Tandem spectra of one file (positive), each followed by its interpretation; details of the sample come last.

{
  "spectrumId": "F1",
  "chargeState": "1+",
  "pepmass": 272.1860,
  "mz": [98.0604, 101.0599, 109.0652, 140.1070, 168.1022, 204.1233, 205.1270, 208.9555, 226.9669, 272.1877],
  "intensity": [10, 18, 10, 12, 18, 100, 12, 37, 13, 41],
  "label": ["C5H8NO+", "C5H9O2+", "C7H9O+", "C8H14NO+", "C9H14NO2+", "C9H18NO4+ (loss of C5H8)", "", "", "", "C14H26NO4+ (precursor)"]
}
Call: Ion formula probably C14H26NO4+. This scan alone may not settle the call. Estimated probability 0.77. Eluted at 208 s.

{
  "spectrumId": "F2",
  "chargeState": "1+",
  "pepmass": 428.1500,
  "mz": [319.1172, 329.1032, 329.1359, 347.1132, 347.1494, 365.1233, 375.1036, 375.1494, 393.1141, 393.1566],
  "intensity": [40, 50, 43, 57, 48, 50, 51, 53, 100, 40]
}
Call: Precursor loses H2O + NH3 to 393.1141. Eluted at 211 s.

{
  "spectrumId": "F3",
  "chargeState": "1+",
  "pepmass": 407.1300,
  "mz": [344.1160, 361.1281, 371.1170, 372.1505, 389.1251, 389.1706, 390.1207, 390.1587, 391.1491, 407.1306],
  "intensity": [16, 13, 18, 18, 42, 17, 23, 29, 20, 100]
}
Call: Ion formula probably C18H24NaO9+. This scan alone may not settle the call. Eluted at 206 s.

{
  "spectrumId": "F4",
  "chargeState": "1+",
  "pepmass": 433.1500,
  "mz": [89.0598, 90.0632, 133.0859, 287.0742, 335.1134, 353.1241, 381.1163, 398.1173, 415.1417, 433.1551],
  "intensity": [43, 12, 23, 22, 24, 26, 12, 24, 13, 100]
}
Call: Precursor loses H2O to 415.1417. Fragments with one fitting formula: 89.0598 C4H9O2+. Eluted at 212 s.

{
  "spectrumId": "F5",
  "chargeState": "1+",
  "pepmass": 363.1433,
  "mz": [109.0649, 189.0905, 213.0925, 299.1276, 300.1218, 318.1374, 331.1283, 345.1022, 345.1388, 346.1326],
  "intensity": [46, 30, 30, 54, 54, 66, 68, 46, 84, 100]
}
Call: Precursor loses CH2O2 + H2O to 299.1276. Eluted at 206 s.

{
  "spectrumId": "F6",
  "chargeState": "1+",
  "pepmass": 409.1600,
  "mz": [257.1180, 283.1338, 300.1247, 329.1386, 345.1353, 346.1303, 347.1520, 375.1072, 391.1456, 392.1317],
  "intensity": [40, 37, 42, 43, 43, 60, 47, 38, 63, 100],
  "label": ["C16H17O3+", "C18H19O3+", "C17H18NO4+", "", "", "C18H20NO6+ (loss of CH5NO2)", "", "", "", "C19H22NO8+ (loss of NH3)"]
}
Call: Ion formula probably C19H25N2O8+. This scan alone may not settle the call. Estimated probability 0.74. Eluted at 212 s.

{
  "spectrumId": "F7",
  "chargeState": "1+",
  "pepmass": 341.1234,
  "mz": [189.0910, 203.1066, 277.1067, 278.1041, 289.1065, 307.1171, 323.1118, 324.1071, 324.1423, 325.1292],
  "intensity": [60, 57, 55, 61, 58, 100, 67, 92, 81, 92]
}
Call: Precursor loses H2O to 323.1118, CH2O2 + H2O to 277.1067. Eluted at 210 s.

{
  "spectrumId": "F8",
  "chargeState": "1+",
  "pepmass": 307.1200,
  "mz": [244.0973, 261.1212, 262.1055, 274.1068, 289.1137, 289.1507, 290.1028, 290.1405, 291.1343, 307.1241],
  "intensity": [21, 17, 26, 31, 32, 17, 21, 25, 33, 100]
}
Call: Unassigned. Eluted at 207 s.

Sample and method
Source given for the study: environmental samples
Instrument: Q Exactive
Preparation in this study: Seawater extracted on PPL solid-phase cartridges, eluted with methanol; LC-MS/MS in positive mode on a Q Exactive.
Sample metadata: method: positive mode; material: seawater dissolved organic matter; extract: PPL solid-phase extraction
Title: Marine DOM Hawaii K-Bay Survey
